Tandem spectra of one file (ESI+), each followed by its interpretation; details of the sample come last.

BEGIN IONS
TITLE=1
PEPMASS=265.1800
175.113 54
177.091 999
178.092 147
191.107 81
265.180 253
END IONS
Best ion formula, uncertain: C16H25O3+. A better scan would help confirm this. Estimated probability 0.71. tR 7.8 min.

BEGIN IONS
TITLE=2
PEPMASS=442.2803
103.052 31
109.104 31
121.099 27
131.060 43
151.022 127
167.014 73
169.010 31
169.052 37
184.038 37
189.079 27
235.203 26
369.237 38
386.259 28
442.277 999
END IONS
Best ion formula, uncertain: C23H40NO7+. tR 7.8 min.

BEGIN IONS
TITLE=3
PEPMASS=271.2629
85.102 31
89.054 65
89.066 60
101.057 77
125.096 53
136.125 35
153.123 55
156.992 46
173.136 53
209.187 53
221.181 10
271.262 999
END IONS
The ion is C17H35O2+. A better scan would help confirm this. tR 7.8 min.

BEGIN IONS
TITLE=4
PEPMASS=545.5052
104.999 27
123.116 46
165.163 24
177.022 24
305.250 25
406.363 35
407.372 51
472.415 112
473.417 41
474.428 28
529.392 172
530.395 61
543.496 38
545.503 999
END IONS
Low-mass fragments fit 165.163 C12H21+, 123.116 C9H15+. Formula: undetermined. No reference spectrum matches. tR 7.8 min.

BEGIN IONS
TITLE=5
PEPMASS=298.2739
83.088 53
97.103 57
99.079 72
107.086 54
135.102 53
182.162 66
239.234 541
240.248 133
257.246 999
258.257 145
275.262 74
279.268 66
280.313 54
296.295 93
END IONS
The ion is C18H36NO2+. A better scan would help confirm this. Estimated probability 0.96. tR 7.6 min.

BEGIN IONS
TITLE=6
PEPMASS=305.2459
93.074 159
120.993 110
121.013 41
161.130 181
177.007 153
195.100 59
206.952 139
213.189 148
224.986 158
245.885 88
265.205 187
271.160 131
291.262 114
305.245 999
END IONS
The ion is C18H34NaO2+. This ion alone may not settle the call. tR 7.7 min.

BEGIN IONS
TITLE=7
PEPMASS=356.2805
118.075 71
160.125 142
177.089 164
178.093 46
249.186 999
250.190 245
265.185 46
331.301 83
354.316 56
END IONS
Best ion formula, uncertain: C20H38NO4+. A better scan would help confirm this. Much of the strong signal is not assigned to this ion. tR 7.8 min.

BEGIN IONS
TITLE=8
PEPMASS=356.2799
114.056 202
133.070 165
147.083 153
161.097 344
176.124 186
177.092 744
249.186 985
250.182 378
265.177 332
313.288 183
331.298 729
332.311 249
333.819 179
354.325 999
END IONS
Best ion formula, uncertain: C20H38NO4+. A better scan would help confirm this. Much of the strong signal is not assigned to this ion. tR 7.8 min.

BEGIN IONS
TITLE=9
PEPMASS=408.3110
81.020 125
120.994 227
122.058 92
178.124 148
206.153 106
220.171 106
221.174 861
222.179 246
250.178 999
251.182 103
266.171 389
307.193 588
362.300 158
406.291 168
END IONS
Best ion formula, uncertain: C24H42NO4+. A better scan would help confirm this. tR 7.5 min.

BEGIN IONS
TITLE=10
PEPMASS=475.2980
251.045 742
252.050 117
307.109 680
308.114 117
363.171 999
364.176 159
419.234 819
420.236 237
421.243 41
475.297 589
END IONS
Neutral losses: C4H8 to 419.234. Ion C28H44O4P+, likely [M+H]+ of C28H43O4P; structure open. Class: Organic phosphoric acids and derivatives. Estimated probability 0.89. tR 7.6 min.
Structure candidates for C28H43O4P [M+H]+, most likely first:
  bis(2,4-ditert-butylphenyl) hydrogen phosphate, CC(C)(C)c1ccc(OP(=O)(O)Oc2ccc(C(C)(C)C)cc2C(C)(C)C)c(C(C)(C)C)c1 0.30
  bis(2,6-ditert-butylphenyl) hydrogen phosphate, CC(C)(C)c1cccc(C(C)(C)C)c1OP(=O)(O)Oc1c(C(C)(C)C)cccc1C(C)(C)C 0.07
  CC(C)(C)CC(C)(C)c1ccc(OP(=O)(O)Oc2ccc(C(C)(C)CC(C)(C)C)cc2)cc1 0.04
  bis(3,5-ditert-butylphenyl) hydrogen phosphate, CC(C)(C)c1cc(OP(=O)(O)Oc2cc(C(C)(C)C)cc(C(C)(C)C)c2)cc(C(C)(C)C)c1 0.03
  not listed 0.56

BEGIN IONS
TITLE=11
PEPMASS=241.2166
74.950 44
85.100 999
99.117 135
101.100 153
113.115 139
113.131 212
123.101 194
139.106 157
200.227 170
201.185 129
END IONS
The ion is C15H29O2+. A better scan would help confirm this. Estimated probability 0.98. tR 7.8 min.

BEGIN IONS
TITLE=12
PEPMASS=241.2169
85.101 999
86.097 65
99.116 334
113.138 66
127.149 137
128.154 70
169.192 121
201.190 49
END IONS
The ion is C15H29O2+. A better scan would help confirm this. Estimated probability 0.96. tR 7.8 min.

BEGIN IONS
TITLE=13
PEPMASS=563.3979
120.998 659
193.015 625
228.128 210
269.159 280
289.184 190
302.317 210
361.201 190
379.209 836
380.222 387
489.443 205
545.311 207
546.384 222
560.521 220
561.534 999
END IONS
Best ion formula, uncertain: C33H55O7+. A better scan would help confirm this. Much of the strong signal is not assigned to this ion. tR 7.9 min.

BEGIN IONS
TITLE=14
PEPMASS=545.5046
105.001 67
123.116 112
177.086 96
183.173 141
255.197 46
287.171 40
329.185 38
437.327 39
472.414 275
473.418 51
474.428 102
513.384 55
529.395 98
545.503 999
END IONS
Low-mass fragments fit 123.116 C9H15+. Ranked ion formulas (unconfirmed): C35H65N2O2+, score 0.22. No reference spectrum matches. tR 7.9 min.

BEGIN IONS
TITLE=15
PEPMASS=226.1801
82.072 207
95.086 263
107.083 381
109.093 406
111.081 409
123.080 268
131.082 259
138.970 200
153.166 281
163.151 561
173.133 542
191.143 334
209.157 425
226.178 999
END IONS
Neutral losses: H2O + NH3 to 191.143. Main product ions: 173.133 C13H17+, 111.081 C7H11O+. The ion is C13H24NO2+. tR 7.6 min.

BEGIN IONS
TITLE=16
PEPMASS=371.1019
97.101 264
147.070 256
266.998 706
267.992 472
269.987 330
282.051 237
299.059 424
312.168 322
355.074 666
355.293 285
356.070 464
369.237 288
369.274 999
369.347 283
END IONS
Reads as siloxane background ion. A better scan would help confirm this. Estimated probability 0.93. tR 7.5 min.

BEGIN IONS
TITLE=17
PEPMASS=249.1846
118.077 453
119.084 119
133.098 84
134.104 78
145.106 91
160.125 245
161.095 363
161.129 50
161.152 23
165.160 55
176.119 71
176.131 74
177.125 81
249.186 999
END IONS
The ion is C16H25O2+. A better scan would help confirm this. tR 7.8 min.

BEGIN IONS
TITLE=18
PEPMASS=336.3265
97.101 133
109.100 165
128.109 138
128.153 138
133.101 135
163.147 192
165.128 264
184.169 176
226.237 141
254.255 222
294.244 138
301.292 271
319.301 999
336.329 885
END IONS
Low-mass fragments fit 163.147 C12H19+, 133.101 C10H13+, 97.101 C7H13+. Ranked ion formulas (unconfirmed): C22H42NO+, score 0.82. If right, neutral C22H41NO, [M+H]+. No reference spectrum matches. tR 7.9 min.

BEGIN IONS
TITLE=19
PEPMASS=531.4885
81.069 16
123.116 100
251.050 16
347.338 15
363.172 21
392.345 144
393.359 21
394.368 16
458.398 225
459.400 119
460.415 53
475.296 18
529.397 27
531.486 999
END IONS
Ion C34H63N2O2+, likely [M+H]+ of C34H62N2O2; structure open. A better scan would help confirm this. Estimated probability 0.71. tR 7.6 min.

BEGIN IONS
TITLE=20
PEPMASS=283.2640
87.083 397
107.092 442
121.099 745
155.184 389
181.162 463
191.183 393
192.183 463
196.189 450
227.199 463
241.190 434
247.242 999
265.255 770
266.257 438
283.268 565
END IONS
Neutral losses: 2 H2O to 247.242. Formula: undetermined. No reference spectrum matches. tR 7.7 min.

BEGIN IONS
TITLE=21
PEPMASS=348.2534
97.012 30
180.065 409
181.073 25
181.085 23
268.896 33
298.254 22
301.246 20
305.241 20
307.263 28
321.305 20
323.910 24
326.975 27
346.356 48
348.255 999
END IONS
Best ion formula, uncertain: C21H34NO3+. Estimated probability 0.79. tR 7.7 min.

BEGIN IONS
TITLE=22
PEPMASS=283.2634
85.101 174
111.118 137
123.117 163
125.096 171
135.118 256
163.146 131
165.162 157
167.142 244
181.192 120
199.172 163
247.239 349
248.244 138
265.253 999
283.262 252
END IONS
Neutral losses: H2O to 265.253. Peaks explained: 265.253 C18H33O+, 167.142 C11H19O+. The ion is C18H35O2+. tR 7.6 min.

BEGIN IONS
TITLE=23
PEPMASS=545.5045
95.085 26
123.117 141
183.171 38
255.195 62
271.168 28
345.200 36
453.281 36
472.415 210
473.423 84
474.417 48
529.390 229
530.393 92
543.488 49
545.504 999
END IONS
Low-mass fragments fit 123.117 C9H15+, 95.085 C7H11+. Formula: undetermined. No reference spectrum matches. tR 7.8 min.

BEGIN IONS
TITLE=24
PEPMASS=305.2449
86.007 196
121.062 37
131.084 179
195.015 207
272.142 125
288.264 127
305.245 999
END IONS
The ion is C18H34NaO2+. This ion alone may not settle the call. tR 7.6 min.

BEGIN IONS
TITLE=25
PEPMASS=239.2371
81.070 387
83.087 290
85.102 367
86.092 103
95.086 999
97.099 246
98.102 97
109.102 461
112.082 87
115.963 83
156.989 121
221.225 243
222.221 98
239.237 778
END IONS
Ion C16H31O+, likely [M+H-H2O]+ of C16H32O2; structure open. Class: Fatty Acyls. A better scan would help confirm this. Estimated probability 0.85. tR 7.6 min.
Structure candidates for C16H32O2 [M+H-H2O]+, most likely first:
  Palmitic acid, CCCCCCCCCCCCCCCC(=O)O 0.42
  2,3-dimethyltetradecanoic acid, CCCCCCCCCCCC(C)C(C)C(=O)O 0.03
  not listed 0.55

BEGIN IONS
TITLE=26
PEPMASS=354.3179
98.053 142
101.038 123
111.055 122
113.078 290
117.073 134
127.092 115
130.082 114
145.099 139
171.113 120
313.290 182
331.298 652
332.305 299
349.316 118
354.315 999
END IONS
Low-mass fragments fit 111.055 C5H7N2O+, 101.038 C8H5+. Formula: undetermined. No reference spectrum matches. tR 7.9 min.

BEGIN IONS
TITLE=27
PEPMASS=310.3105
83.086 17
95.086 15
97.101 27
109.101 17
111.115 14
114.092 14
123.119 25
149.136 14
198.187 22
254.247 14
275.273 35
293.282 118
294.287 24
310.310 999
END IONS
Neutral losses: NH3 to 293.282, H2O + NH3 to 275.273, C4H8 to 254.247. A weak lead: FA 20:1 amide, C20H39NO, [M+H]+. Estimated probability 0.57. tR 7.9 min.

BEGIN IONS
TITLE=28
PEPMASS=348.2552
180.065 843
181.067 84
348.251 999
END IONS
Best ion formula, uncertain: C21H34NO3+. A better scan would help confirm this. Estimated probability 0.82. tR 7.7 min.

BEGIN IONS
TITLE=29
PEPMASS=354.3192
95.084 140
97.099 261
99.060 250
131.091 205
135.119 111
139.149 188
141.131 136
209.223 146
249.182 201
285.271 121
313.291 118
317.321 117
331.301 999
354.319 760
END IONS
Low-mass fragments fit 139.149 C10H19+. Formula: undetermined. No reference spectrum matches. tR 7.9 min.

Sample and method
Species: Homo sapiens
MS platform: maXis
Method: C18 reverse phase, ESI positive, maXis
Material: saliva
Extract: methanol-water (4:1)
Clinical group: healthy, caries free
Dentition stage: Mixed
Data set: Children Saliva
MassIVE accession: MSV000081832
